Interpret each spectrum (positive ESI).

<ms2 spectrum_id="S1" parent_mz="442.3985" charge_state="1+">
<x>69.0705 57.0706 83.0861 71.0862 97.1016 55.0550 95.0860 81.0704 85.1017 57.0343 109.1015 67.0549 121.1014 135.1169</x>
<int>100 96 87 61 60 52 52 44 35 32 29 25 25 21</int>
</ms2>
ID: Small ions: 109.1015 C8H13+, 97.1016 C7H13+, 95.0860 C7H11+, 85.1017 C6H13+, 83.0861 C6H11+, 81.0704 C6H9+, 71.0862 C5H11+, 69.0705 C5H9+, 67.0549 C5H7+. No confident formula. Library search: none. Elutes at 7.9 min.

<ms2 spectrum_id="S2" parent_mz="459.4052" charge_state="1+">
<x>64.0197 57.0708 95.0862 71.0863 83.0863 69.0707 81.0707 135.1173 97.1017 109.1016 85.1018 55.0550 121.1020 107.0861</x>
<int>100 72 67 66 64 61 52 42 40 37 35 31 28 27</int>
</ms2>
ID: Small ions: 109.1016 C8H13+, 107.0861 C8H11+, 97.1017 C7H13+, 95.0862 C7H11+, 85.1018 C6H13+. No confident formula. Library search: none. Elutes at 7.9 min.

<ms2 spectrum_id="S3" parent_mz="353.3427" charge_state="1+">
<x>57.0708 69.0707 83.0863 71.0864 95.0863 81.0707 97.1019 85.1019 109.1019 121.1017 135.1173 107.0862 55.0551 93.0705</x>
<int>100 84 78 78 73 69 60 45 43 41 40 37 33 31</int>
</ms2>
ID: Small ions: 109.1019 C8H13+, 107.0862 C8H11+, 97.1019 C7H13+, 93.0705 C7H9+. No confident formula. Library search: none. Elutes at 7.9 min.

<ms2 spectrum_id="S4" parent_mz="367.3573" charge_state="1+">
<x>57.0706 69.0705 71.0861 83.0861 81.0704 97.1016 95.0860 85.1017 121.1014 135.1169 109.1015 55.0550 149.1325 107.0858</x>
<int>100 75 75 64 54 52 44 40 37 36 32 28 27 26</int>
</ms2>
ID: Small ions: 149.1325 C11H17+, 109.1015 C8H13+, 107.0858 C8H11+, 97.1016 C7H13+, 95.0860 C7H11+, 85.1017 C6H13+, 83.0861 C6H11+, 81.0704 C6H9+, 71.0861 C5H11+, 69.0705 C5H9+. No confident formula. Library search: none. Elutes at 7.9 min.

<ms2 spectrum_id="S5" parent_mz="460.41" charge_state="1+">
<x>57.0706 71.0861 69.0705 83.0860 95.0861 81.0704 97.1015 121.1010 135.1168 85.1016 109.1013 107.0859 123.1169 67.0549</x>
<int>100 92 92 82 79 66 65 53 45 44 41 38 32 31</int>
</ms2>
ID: Small ions: 109.1013 C8H13+, 107.0859 C8H11+, 97.1015 C7H13+, 95.0861 C7H11+, 85.1016 C6H13+, 83.0860 C6H11+, 81.0704 C6H9+, 71.0861 C5H11+, 69.0705 C5H9+, 67.0549 C5H7+. No confident formula. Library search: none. Elutes at 7.9 min.

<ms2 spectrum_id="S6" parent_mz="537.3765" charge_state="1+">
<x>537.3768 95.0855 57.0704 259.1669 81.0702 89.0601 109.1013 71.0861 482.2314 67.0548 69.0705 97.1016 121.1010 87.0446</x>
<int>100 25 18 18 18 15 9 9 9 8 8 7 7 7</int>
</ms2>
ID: Small ions: 109.1013 C8H13+, 97.1016 C7H13+, 95.0855 C7H11+, 89.0601 C4H9O2+, 87.0446 C4H7O2+, 81.0702 C6H9+, 71.0861 C5H11+, 69.0705 C5H9+, 67.0548 C5H7+, 57.0704 C4H9+. No confident formula. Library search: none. Elutes at 8.0 min.

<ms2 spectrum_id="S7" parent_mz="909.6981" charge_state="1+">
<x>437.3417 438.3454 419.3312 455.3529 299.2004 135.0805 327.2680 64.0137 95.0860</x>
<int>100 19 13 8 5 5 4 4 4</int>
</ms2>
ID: No confident formula. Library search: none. Elutes at 8.0 min.

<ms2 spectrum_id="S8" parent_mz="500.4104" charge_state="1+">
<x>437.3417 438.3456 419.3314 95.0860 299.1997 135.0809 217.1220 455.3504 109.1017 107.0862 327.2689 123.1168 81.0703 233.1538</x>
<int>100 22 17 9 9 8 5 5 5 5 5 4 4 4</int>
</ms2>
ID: Small ions: 135.0809 C9H11O+, 95.0860 C7H11+. No confident formula. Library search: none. Elutes at 8.0 min.

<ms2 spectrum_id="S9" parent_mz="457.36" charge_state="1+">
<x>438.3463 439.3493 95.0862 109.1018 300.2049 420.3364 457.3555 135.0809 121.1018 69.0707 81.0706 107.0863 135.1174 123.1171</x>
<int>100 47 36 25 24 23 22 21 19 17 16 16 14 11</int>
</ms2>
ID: Small ions: 135.0809 C9H11O+, 109.1018 C8H13+, 95.0862 C7H11+. No confident formula. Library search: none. Elutes at 8.0 min.

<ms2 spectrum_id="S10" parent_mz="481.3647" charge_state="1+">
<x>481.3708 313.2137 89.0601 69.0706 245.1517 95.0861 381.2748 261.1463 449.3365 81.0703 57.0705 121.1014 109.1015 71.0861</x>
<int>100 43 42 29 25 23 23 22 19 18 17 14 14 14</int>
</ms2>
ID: Small ions: 109.1015 C8H13+, 95.0861 C7H11+, 89.0601 C4H9O2+, 81.0703 C6H9+, 71.0861 C5H11+, 57.0705 C4H9+. No confident formula. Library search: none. Elutes at 8.0 min.

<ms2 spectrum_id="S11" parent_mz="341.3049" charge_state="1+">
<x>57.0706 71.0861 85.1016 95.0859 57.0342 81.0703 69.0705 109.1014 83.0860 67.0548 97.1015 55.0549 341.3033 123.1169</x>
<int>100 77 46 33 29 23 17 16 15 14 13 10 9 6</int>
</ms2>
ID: Small ions: 109.1014 C8H13+, 97.1015 C7H13+, 95.0859 C7H11+, 85.1016 C6H13+, 83.0860 C6H11+, 81.0703 C6H9+, 71.0861 C5H11+, 69.0705 C5H9+, 67.0548 C5H7+. No confident formula. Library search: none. Elutes at 8.0 min.

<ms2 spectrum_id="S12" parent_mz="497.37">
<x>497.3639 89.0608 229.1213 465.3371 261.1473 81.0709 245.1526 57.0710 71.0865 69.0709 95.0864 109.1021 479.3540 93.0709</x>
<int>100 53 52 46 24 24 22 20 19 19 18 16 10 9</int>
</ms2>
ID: No confident formula. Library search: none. Elutes at 8.0 min.

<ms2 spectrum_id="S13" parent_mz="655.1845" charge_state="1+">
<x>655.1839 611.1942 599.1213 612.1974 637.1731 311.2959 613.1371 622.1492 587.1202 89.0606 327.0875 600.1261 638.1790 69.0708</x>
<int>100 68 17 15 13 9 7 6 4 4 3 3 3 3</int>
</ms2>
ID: No confident formula. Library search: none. Elutes at 8.1 min.

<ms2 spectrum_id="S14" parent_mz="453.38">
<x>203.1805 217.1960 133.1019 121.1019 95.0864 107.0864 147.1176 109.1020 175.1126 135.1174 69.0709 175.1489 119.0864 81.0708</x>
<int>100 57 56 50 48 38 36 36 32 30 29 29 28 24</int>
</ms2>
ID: Small ions: 147.1176 C11H15+. No confident formula. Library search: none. Elutes at 8.1 min.

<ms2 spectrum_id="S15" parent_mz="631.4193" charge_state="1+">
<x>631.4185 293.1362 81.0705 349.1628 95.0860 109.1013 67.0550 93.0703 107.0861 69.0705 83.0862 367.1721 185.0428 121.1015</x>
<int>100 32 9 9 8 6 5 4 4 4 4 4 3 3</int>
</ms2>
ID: Small ions: 109.1013 C8H13+, 107.0861 C8H11+, 95.0860 C7H11+, 93.0703 C7H9+, 83.0862 C6H11+, 81.0705 C6H9+, 69.0705 C5H9+. No confident formula. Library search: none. Elutes at 8.1 min.

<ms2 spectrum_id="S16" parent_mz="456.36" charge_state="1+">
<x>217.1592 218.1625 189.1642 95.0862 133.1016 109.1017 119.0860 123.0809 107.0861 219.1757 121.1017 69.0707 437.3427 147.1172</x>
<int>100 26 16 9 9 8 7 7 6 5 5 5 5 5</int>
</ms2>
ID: Small ions: 123.0809 C8H11O+, 119.0860 C9H11+, 109.1017 C8H13+, 107.0861 C8H11+, 95.0862 C7H11+. No confident formula. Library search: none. Elutes at 8.1 min.

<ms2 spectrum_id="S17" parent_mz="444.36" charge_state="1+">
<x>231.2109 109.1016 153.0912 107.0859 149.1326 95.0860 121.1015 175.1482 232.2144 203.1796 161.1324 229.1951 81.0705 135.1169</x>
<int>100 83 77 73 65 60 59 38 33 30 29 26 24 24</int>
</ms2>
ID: Small ions: 161.1324 C12H17+, 149.1326 C11H17+, 109.1016 C8H13+, 107.0859 C8H11+, 95.0860 C7H11+, 81.0705 C6H9+. No confident formula. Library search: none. Elutes at 8.1 min.

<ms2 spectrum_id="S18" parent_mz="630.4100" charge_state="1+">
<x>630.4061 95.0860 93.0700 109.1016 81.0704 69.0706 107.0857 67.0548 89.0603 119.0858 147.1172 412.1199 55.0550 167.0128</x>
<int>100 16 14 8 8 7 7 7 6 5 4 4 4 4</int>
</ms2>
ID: Small ions: 147.1172 C11H15+, 119.0858 C9H11+, 109.1016 C8H13+, 107.0857 C8H11+, 95.0860 C7H11+, 93.0700 C7H9+, 89.0603 C4H9O2+, 81.0704 C6H9+, 67.0548 C5H7+. No confident formula. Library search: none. Elutes at 8.1 min.

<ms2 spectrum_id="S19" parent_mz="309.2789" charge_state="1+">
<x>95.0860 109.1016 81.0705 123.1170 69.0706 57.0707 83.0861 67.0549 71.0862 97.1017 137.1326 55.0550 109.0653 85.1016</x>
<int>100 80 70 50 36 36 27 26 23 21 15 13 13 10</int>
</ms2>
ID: Small ions: 137.1326 C10H17+, 109.1016 C8H13+, 109.0653 C7H9O+, 97.1017 C7H13+, 95.0860 C7H11+, 85.1016 C6H13+, 83.0861 C6H11+, 81.0705 C6H9+, 71.0862 C5H11+. No confident formula. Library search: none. Elutes at 8.1 min.

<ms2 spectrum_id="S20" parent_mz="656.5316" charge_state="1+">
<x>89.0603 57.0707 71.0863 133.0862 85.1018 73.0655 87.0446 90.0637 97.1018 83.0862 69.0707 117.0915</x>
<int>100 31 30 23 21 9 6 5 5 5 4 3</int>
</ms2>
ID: Small ions: 89.0603 C4H9O2+, 87.0446 C4H7O2+, 85.1018 C6H13+. No confident formula. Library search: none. Elutes at 8.2 min.

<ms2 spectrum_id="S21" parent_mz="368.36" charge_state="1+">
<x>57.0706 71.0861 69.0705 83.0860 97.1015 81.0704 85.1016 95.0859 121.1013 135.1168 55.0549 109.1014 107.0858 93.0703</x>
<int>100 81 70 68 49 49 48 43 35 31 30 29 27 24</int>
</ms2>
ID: Ion formula C24H47O2+; adduct and structure open. Class: Fatty Acyls. The selected precursor is its M+1 isotope peak. (p = 0.94). Elutes at 8.2 min.

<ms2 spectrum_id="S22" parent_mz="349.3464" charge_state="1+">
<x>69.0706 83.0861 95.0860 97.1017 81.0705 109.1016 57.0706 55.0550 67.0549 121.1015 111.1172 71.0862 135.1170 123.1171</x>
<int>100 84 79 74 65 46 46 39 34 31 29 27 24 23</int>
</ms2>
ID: Small ions: 111.1172 C8H15+, 109.1016 C8H13+, 97.1017 C7H13+, 95.0860 C7H11+, 83.0861 C6H11+, 81.0705 C6H9+, 71.0862 C5H11+. No confident formula. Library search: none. Elutes at 8.2 min.

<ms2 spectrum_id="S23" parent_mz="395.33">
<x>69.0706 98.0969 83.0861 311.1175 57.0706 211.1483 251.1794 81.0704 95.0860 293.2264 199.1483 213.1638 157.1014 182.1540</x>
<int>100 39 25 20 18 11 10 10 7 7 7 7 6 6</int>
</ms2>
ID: Small ions: 157.1014 C12H13+, 98.0969 C6H12N+, 95.0860 C7H11+, 83.0861 C6H11+, 81.0704 C6H9+. No confident formula. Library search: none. Elutes at 8.2 min.

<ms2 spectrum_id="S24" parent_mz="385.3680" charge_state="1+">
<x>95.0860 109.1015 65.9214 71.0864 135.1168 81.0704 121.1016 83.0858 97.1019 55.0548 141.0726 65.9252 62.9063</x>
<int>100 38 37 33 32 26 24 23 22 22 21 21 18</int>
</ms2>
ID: Small ions: 109.1015 C8H13+, 95.0860 C7H11+, 83.0858 C6H11+, 81.0704 C6H9+, 55.0548 C4H7+. No confident formula. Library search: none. Elutes at 8.2 min.

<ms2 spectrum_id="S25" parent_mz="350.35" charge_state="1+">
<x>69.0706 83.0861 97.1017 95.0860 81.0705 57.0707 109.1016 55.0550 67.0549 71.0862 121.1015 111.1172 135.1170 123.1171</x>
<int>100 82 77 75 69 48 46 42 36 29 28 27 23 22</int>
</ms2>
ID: Likely the lipid FA 24:1 (C24H46O2, [M+H-H2O]+). The selected precursor is its M+1 isotope peak. (p = 0.76). Elutes at 8.2 min.

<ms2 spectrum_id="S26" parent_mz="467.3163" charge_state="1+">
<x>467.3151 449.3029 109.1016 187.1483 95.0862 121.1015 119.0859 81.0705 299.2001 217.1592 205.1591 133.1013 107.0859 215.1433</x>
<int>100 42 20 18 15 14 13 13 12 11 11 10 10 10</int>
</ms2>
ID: Small ions: 119.0859 C9H11+, 109.1016 C8H13+, 107.0859 C8H11+, 95.0862 C7H11+, 81.0705 C6H9+. No confident formula. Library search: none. Elutes at 8.2 min.

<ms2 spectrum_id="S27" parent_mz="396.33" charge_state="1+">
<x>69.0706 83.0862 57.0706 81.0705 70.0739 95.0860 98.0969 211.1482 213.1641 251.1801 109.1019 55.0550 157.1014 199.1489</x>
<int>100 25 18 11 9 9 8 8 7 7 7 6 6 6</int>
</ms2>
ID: Small ions: 157.1014 C12H13+, 109.1019 C8H13+, 98.0969 C6H12N+, 95.0860 C7H11+, 83.0862 C6H11+, 81.0705 C6H9+. No confident formula. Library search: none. Elutes at 8.2 min.

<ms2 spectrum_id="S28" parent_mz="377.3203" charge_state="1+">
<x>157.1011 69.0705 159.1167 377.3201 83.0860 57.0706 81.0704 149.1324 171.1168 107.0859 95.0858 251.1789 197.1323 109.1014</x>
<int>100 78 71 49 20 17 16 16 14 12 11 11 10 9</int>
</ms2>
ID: Small ions: 171.1168 C13H15+, 159.1167 C12H15+, 157.1011 C12H13+, 149.1324 C11H17+, 109.1014 C8H13+, 107.0859 C8H11+, 95.0858 C7H11+, 83.0860 C6H11+, 81.0704 C6H9+, 69.0705 C5H9+. No confident formula. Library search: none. Elutes at 8.2 min.

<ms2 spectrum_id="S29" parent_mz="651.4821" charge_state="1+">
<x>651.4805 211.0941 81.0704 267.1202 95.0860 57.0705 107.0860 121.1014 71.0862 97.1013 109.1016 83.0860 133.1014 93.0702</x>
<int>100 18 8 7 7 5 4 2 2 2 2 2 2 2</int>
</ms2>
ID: Small ions: 109.1016 C8H13+, 107.0860 C8H11+, 97.1013 C7H13+, 95.0860 C7H11+, 93.0702 C7H9+, 83.0860 C6H11+, 81.0704 C6H9+, 71.0862 C5H11+, 57.0705 C4H9+. No confident formula. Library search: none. Elutes at 8.2 min.

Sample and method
Sample origin: Euphorbiaceae
Mass spectrometer: Q-Exactive Plus
Preparation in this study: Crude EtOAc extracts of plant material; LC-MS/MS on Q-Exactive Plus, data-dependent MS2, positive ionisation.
Setting: New Caledonia
Extract: ethyl acetate
Method: Q-Exactive Plus, ddMS2, positive mode
Material: plant crude extract
Title: New Caledonian Euphorbiaceae part2
MassIVE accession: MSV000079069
